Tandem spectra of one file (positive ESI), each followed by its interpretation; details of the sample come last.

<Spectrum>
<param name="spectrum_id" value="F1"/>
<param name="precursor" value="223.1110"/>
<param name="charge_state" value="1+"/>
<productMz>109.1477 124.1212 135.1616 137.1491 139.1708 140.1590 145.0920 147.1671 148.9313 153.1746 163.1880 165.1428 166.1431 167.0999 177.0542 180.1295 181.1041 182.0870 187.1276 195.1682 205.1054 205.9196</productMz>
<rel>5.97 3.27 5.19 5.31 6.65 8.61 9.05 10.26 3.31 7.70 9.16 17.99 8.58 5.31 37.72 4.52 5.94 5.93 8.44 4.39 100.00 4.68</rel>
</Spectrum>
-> Ion formula C16H15O+; adduct and structure open. A better scan would help confirm this. Much of the strong signal is not assigned to this ion. RT = 10.6 min

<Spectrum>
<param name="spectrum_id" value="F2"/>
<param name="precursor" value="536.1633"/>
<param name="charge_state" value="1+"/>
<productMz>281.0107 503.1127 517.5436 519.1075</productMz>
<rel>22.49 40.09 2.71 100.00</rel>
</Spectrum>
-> Reads as siloxane background ion. A better scan would help confirm this. RT = 10.7 min

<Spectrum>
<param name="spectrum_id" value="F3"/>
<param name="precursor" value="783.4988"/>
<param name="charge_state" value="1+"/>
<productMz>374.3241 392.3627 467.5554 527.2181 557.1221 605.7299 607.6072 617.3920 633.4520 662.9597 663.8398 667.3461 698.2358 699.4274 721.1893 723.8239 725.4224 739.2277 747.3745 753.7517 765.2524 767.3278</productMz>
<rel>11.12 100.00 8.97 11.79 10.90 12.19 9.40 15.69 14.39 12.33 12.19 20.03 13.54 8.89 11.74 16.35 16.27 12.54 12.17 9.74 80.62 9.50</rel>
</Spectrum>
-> Best ion formula, uncertain: C44H72NaO10+. Much of the strong signal is not assigned to this ion. RT = 10.9 min

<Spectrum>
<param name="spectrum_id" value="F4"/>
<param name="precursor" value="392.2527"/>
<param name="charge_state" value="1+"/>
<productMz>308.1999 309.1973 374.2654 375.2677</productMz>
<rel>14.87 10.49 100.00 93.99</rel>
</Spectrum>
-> Best ion formula, uncertain: C21H34N3O4+. A better scan would help confirm this. Much of the strong signal is not assigned to this ion. RT = 11.1 min

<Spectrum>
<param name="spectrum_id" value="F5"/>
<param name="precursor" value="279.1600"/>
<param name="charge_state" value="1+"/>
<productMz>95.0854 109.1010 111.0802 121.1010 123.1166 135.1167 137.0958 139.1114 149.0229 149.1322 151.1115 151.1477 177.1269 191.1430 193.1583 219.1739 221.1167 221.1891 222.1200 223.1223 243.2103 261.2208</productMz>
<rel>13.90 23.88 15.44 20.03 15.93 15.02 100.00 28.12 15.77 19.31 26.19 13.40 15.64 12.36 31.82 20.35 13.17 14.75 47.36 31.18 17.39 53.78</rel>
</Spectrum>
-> Small ions: 151.1477 C11H19+, 151.1115 C10H15O+, 149.1322 C11H17+, 139.1114 C9H15O+, 137.0958 C9H13O+, 135.1167 C10H15+, 123.1166 C9H15+, 121.1010 C9H13+, 111.0802 C7H11O+, 109.1010 C8H13+, 95.0854 C7H11+. RT = 11.2 min

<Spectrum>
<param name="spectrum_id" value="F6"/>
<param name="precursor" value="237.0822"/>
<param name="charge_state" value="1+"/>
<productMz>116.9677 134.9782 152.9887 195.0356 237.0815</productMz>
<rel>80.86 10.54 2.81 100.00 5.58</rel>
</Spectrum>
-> Reads as calcium adduct ion (CaC8H21O3S+). RT = 11.2 min

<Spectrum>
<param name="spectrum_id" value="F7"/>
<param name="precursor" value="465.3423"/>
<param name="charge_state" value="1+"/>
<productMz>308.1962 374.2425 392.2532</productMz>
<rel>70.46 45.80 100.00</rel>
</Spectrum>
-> Formula candidates: C25H45N4O4+ (97% of fragment height). RT = 11.3 min

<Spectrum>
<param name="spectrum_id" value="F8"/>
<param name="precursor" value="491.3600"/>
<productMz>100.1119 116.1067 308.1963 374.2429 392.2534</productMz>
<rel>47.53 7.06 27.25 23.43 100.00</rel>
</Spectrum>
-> Small ions: 116.1067 C6H14NO+, 100.1119 C6H14N+. RT = 11.3 min

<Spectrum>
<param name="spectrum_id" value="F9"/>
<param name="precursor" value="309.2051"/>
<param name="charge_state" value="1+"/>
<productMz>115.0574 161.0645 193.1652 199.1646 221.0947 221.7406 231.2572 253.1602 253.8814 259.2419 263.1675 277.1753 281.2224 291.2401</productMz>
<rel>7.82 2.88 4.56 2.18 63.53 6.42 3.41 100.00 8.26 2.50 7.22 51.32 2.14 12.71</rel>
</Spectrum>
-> Ion formula C18H29O4+; adduct and structure open. A better scan would help confirm this. Much of the strong signal is not assigned to this ion. RT = 11.8 min

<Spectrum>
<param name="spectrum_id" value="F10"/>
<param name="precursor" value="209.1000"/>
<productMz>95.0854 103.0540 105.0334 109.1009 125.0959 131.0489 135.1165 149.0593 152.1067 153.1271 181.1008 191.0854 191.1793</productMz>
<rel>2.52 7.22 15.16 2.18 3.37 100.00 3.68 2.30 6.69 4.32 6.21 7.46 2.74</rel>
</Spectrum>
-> Small ions: 103.0540 C8H7+. RT = 11.8 min

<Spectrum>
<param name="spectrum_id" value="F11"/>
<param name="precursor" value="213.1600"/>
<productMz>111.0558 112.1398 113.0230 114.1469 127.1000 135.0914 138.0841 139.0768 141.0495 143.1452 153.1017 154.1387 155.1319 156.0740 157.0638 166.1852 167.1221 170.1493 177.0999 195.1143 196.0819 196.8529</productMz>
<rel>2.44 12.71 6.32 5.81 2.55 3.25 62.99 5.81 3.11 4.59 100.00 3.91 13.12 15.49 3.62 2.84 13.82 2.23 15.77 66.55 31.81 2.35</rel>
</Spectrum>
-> Ion formula C11H21N2O2+; adduct and structure open. A better scan would help confirm this. Much of the strong signal is not assigned to this ion. RT = 12.0 min

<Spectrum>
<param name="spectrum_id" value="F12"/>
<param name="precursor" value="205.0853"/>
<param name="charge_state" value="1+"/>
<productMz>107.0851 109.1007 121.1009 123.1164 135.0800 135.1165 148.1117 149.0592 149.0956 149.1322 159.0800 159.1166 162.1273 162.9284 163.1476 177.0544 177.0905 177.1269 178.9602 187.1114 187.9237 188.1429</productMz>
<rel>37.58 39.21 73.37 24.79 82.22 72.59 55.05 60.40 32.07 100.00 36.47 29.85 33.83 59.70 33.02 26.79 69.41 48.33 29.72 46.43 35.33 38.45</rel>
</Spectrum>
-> Ion formula C12H13O3+; adduct and structure open. RT = 12.0 min

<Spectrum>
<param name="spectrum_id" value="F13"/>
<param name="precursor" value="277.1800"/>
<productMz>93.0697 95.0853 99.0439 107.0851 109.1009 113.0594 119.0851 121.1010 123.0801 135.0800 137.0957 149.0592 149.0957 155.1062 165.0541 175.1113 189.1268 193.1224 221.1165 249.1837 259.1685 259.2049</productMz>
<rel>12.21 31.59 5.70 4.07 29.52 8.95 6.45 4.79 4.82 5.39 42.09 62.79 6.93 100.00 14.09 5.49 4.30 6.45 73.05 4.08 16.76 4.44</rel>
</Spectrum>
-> Small ions: 149.0957 C10H13O+, 137.0957 C9H13O+, 119.0851 C9H11+, 113.0594 C6H9O2+, 109.1009 C8H13+, 99.0439 C5H7O2+, 95.0853 C7H11+, 93.0697 C7H9+. RT = 12.2 min

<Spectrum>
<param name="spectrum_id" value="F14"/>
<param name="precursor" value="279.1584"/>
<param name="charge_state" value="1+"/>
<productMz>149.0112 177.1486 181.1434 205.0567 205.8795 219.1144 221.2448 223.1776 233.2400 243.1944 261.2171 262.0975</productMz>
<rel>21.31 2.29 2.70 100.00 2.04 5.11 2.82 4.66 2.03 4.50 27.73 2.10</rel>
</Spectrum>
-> Ion formula C16H23O4+; adduct and structure open. A better scan would help confirm this. Much of the strong signal is not assigned to this ion. RT = 12.3 min

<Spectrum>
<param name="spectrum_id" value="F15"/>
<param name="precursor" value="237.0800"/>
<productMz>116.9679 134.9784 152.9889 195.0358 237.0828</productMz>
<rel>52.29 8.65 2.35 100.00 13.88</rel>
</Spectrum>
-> Reads as calcium adduct ion (CaC8H21O3S+). RT = 12.3 min

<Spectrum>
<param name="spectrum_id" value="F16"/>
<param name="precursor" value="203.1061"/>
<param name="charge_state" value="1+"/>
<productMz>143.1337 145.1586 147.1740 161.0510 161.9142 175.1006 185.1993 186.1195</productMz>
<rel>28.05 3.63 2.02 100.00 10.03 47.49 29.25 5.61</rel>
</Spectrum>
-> Best ion formula, uncertain: C13H15O2+. A better scan would help confirm this. Much of the strong signal is not assigned to this ion. RT = 12.4 min

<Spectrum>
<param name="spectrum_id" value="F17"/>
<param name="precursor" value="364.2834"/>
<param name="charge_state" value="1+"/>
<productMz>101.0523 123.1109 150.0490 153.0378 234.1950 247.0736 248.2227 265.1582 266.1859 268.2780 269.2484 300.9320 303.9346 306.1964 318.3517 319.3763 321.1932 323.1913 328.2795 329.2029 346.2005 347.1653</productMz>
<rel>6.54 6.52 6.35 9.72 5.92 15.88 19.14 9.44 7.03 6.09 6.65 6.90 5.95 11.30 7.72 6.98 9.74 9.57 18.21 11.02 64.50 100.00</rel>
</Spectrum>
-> Best ion formula, uncertain: C22H38NO3+. Much of the strong signal is not assigned to this ion. RT = 12.4 min

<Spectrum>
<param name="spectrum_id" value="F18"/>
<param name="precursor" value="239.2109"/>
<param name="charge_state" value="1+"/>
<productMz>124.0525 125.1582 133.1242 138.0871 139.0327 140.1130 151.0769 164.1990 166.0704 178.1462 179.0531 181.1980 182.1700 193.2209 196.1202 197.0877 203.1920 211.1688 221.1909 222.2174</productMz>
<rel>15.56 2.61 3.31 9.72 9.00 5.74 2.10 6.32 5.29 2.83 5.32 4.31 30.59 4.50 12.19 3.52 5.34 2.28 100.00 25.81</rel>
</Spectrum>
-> Ion formula C14H27N2O+; adduct and structure open. A better scan would help confirm this. Much of the strong signal is not assigned to this ion. RT = 12.6 min

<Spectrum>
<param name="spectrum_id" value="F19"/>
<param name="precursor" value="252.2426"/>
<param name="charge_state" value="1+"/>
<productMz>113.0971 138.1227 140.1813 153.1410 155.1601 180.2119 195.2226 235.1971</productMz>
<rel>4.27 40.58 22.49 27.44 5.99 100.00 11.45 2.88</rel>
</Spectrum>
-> Ion formula C15H30N3+; adduct and structure open. A better scan would help confirm this. Much of the strong signal is not assigned to this ion. RT = 12.7 min

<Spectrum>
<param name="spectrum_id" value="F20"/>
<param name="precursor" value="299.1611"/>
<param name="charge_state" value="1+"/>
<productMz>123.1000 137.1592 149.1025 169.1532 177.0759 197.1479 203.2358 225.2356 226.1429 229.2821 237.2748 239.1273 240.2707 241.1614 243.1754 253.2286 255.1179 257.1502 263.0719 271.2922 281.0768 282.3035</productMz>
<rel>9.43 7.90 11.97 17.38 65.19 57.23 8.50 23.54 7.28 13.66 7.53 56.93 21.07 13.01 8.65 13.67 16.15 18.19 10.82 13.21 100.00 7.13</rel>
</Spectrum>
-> Losses from the precursor: C2H2O to 257.1502. RT = 12.8 min

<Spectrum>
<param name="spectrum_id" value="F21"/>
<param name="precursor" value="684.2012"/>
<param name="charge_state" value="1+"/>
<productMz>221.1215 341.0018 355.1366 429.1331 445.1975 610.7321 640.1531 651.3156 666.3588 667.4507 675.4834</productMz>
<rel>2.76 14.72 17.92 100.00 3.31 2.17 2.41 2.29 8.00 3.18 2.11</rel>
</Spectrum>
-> Reads as siloxane background ion. A better scan would help confirm this. RT = 12.8 min

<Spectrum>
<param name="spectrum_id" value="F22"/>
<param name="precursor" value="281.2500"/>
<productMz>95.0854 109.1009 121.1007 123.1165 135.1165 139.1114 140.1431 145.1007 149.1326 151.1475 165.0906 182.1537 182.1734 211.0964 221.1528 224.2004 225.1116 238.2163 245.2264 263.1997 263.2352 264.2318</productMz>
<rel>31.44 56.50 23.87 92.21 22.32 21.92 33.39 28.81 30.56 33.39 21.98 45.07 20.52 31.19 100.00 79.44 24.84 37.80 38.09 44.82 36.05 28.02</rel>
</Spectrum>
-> Not annotated. RT = 12.9 min

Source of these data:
Organism: Homo sapiens
Acquired on: LTQ Orbitrap Velos
Time: 12 h
Material: primary human airway epithelial cells
Extract: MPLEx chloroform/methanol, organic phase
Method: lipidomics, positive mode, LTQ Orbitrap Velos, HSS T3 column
Treatment: mock infection
Data set: Primary human airway epithelial cells lipidome response to an icMERS coronavirus
